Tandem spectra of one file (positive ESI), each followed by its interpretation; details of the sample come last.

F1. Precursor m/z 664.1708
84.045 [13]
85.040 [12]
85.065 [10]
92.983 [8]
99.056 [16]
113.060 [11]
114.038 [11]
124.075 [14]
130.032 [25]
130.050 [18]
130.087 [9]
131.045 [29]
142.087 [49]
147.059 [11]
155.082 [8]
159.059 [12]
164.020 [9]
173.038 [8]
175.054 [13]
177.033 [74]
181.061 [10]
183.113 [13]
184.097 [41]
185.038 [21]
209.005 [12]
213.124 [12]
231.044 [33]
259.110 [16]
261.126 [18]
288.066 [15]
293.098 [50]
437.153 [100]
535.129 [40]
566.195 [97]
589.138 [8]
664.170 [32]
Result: Low-mass fragments fit 155.082 C7H11N2O2+, 130.050 C5H8NO3+, 99.056 C4H7N2O+, 85.065 C5H9O+, 85.040 C3H5N2O+, 84.045 C4H6NO+. No formula scored well. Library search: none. Retention 1.4 min.

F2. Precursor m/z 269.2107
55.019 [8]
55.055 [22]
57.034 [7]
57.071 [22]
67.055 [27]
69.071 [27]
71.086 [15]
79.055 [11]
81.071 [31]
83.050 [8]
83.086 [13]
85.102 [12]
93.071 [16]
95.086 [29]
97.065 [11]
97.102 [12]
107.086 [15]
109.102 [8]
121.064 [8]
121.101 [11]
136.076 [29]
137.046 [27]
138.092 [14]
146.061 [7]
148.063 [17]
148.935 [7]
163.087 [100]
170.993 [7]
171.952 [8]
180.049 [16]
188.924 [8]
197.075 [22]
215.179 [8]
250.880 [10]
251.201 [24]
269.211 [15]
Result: Composition C16H29O3+; not identified further. Confidence 0.97. Retention 1.4 min.
Assigned peaks: 269.211 = precursor; 251.201 = C16H27O2+ (H2O lost); 121.101 = C9H13+; 121.064 = C8H9O+; 109.102 = C8H13+; 107.086 = C8H11+; 97.102 = C7H13+; 97.065 = C6H9O+; 95.086 = C7H11+; 93.071 = C7H9+; 85.102 = C6H13+; 83.086 = C6H11+; 83.050 = C5H7O+; 81.071 = C6H9+; 79.055 = C6H7+; 71.086 = C5H11+; 69.071 = C5H9+; 67.055 = C5H7+; 57.071 = C4H9+; 57.034 = C3H5O+; 55.055 = C4H7+; 55.019 = C3H3O+

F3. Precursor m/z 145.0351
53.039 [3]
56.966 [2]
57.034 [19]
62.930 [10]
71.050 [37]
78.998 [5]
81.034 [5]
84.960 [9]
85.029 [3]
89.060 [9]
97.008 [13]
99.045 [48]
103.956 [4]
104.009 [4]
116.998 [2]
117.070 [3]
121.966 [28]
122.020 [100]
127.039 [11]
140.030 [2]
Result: No formula scored well. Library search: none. Retention 1.4 min.

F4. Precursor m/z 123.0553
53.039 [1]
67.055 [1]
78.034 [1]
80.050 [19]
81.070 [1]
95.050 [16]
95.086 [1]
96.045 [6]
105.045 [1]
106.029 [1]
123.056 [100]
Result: [M+H]+ of C6H6N2O; a weak lead is Nicotinamide, NC(=O)c1cccnc1 or something close to it. Likely class: Pyridines and derivatives. Confidence 0.67. Retention 1.4 min.
Structure candidates for C6H6N2O [M+H]+, most likely first: 48% Nicotinamide, NC(=O)c1cccnc1; 52% none of these
Assigned peaks: 123.056 = precursor; 106.029 = C6H4NO+ (NH3 lost); 96.045 = C5H6NO+ (HCN lost); 80.050 = C5H6N+ (HNCO lost); 78.034 = C5H4N+ (CH3NO lost); 67.055 = C5H7+ (CN2O lost); 53.039 = C4H5+ (C2H2N2O lost)

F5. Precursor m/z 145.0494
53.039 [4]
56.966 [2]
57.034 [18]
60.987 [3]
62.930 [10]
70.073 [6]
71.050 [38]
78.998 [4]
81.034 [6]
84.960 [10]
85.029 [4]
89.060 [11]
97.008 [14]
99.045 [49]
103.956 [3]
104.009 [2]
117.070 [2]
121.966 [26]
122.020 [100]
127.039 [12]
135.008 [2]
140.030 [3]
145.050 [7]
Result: Composition C6H9O4+; not identified further. Some main peaks are unassigned, so the spectrum may be mixed. Retention 1.4 min.

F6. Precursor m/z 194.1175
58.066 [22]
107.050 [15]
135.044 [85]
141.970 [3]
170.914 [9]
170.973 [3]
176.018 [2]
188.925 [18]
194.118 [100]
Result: [M]+ of C11H16NO2; a weak lead is (4-carboxyphenyl)methyl-trimethylazanium, C[N+](C)(C)Cc1ccc(C(=O)O)cc1 or something close to it. Confidence 0.51. Retention 1.4 min.
Structure candidates for C11H16NO2 [M]+, most likely first: 45% (4-carboxyphenyl)methyl-trimethylazanium, C[N+](C)(C)Cc1ccc(C(=O)O)cc1; 3% (3-carboxyphenyl)methyl-trimethylazanium, C[N+](C)(C)Cc1cccc(C(=O)O)c1; 52% none of these
Assigned peaks: 194.118 = precursor; 135.044 = C8H7O2+ (C3H9N lost); 107.050 = C7H7O+ (C4H9NO lost); 58.066 = C3H8N+

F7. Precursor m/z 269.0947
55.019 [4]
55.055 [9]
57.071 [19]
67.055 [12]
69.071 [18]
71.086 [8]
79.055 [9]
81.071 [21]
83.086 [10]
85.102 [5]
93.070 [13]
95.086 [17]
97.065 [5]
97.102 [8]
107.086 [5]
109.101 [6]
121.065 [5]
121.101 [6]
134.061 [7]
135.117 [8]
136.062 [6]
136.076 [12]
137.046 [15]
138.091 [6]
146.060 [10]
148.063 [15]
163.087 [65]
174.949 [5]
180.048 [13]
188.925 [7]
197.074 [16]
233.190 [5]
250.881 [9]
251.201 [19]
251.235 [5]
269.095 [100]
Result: Ion C12H17N2O3S+, likely [M+H]+ of C12H16N2O3S; structure open. Confidence 0.82. Retention 1.4 min.
Assigned peaks: 269.095 = precursor; 197.074 = C9H13N2OS+ (C3H4O2 lost); 180.048 = C9H10NOS+ (C3H7NO2 lost); 163.087 = C9H11N2O+; 148.063 = C8H8N2O+•; 146.060 = C9H8NO+; 138.091 = C8H12NO+; 136.076 = C8H10NO+; 135.117 = C10H15+; 134.061 = C8H8NO+; 121.101 = C9H13+; 121.065 = C8H9O+; 109.101 = C8H13+; 107.086 = C8H11+; 97.102 = C7H13+; 97.065 = C6H9O+; 95.086 = C7H11+; 93.070 = C7H9+; 85.102 = C6H13+; 83.086 = C6H11+; 81.071 = C6H9+; 79.055 = C6H7+; 71.086 = C5H11+; 69.071 = C5H9+; 67.055 = C5H7+; 57.071 = C4H9+; 55.055 = C4H7+; 55.019 = C3H3O+

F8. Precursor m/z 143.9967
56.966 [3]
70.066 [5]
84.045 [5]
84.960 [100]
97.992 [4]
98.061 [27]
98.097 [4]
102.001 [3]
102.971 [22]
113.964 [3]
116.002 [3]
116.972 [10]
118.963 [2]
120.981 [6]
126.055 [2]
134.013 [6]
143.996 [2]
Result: Likely calcium adduct ion: CaC4H5N2Na+. A better scan would help confirm this. Confidence 0.78. Retention 1.4 min.

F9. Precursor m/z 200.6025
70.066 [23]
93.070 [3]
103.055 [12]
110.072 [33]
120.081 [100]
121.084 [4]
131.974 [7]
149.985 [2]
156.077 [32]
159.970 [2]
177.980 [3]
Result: No formula scored well. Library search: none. Retention 1.5 min.

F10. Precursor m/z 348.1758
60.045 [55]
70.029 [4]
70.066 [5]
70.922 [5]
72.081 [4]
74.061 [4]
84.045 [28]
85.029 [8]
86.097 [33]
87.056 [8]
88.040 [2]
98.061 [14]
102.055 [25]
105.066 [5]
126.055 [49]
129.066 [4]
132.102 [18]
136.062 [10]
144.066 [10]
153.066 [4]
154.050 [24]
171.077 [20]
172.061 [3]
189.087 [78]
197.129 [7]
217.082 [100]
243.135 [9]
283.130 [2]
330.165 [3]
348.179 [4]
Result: [M+H]+ of C14H25N3O7; a weak lead is Ser-Glu-Ile, CCC(C)C(NC(=O)C(CCC(=O)O)NC(=O)C(N)CO)C(=O)O or something close to it. Likely class: Carboxylic acids and derivatives. Confidence 0.52. Retention 1.5 min.
Structure candidates for C14H25N3O7 [M+H]+, most likely first: 24% Ser-Glu-Leu, CC(C)CC(NC(=O)C(CCC(=O)O)NC(=O)C(N)CO)C(=O)O; 7% Ser-Glu-Ile, CCC(C)C(NC(=O)C(CCC(=O)O)NC(=O)C(N)CO)C(=O)O; 69% none of these
Assigned peaks: 348.179 = precursor; 243.135 = C11H19N2O4+; 217.082 = C8H13N2O5+; 197.129 = C10H17N2O2+; 189.087 = C7H13N2O4+; 171.077 = C7H11N2O3+; 154.050 = C7H8NO3+; 153.066 = C7H9N2O2+; 144.066 = C6H10NO3+; 136.062 = C4H10NO4+; 132.102 = C6H14NO2+; 126.055 = C6H8NO2+; 105.066 = C3H9N2O2+; 102.055 = C4H8NO2+; 98.061 = C5H8NO+; 87.056 = C3H7N2O+; 86.097 = C5H12N+; 85.029 = C4H5O2+; 84.045 = C4H6NO+; 74.061 = C3H8NO+; 70.066 = C4H8N+; 60.045 = C2H6NO+

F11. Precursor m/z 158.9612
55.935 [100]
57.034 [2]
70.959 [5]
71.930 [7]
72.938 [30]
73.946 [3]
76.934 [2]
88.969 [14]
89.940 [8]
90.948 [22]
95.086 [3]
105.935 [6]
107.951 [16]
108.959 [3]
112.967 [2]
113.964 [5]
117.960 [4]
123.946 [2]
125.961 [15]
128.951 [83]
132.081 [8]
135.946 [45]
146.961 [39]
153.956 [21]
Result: Reads as inorganic or metal-containing ion. Confidence 0.80. Retention 1.5 min.

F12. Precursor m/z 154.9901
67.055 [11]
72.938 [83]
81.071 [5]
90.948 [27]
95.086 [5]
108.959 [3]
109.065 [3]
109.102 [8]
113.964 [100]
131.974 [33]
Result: Reads as inorganic or metal-containing ion. Confidence 0.80. Retention 1.5 min.

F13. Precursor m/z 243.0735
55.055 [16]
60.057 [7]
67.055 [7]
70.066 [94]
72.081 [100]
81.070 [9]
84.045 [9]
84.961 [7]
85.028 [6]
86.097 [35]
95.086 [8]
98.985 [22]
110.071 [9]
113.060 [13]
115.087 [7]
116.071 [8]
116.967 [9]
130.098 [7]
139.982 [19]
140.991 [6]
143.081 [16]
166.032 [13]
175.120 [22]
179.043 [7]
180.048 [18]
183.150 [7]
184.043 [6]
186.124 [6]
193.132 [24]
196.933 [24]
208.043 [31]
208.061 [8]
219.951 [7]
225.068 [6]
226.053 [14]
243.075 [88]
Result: Tentative composition C11H12N2NaO3+. This ion alone may not settle the call. Retention 1.5 min.

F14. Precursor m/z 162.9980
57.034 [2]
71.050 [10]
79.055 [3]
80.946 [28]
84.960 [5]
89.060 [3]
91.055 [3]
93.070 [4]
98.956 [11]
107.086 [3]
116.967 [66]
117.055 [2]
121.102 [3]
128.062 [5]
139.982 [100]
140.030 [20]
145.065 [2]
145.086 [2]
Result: Reads as inorganic or metal-containing ion. A better scan would help confirm this. Confidence 0.78. Retention 1.5 min.

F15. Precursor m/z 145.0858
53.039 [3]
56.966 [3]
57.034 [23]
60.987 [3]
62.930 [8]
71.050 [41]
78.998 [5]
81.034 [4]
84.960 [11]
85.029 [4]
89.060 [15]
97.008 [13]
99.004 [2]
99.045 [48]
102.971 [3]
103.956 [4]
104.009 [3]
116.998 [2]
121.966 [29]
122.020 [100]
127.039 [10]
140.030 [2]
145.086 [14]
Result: Composition C7H13O3+; not identified further. Some main peaks are unassigned, so the spectrum may be mixed. Retention 1.5 min.

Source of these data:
Sample origin: Mus musculus
Mass spectrometer: Q Exactive Plus
Study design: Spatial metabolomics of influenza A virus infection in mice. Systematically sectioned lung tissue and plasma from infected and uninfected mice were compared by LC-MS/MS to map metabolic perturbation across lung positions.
This injection: latitude and longitude as deposited: 35.19 N, 97.44 W; health: healthy; method: C8 reverse phase, positive polarity, ddMS2, Q Exactive Plus; treatment: uninfected control; extract: methanol-water then dichloromethane-methanol; material: lung tissue
Data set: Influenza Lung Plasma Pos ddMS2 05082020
